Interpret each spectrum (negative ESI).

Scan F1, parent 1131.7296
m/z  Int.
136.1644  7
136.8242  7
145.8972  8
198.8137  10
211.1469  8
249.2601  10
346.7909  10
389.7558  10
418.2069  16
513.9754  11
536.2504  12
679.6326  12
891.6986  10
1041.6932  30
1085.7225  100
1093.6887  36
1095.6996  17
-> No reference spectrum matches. No confident formula. Losses from the precursor: 2 H2O to 1095.6996, CH2O2 to 1085.7225. Eluted at 6.1 min. CE 35.

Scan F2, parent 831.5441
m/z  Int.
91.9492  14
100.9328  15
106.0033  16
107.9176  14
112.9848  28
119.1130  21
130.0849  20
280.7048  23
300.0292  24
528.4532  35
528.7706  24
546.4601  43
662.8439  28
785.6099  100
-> Ion formula probably C44H80O12P-. This ion alone may not settle the call. Some main peaks are unassigned, so the spectrum may be mixed. The spectrum may be mixed. Eluted at 6.1 min. CE 35.

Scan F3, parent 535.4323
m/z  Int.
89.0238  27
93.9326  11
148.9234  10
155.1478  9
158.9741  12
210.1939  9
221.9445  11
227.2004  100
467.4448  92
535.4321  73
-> Ion formula probably C31H60NaO5-. This ion alone may not settle the call. (p = 0.68). Eluted at 6.1 min. CE 35.
Peak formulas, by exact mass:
  535.4321 C31H60NaO5- (precursor)
  467.4448 C30H59O3-
  227.2004 C14H27O2-
  89.0238 C3H5O3-

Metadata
Organism or sample type: Homo sapiens
MS platform: Obitrap ID-X Tribrid
Study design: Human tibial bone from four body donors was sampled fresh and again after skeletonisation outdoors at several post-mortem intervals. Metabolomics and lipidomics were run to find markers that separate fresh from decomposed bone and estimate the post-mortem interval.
This injection: material: tibial bone; time: 219 days post-mortem; clinical group: deceased body donor; decomposition stage: Skeletonised; method: HILIC, negative ESI, metabolomics
Study: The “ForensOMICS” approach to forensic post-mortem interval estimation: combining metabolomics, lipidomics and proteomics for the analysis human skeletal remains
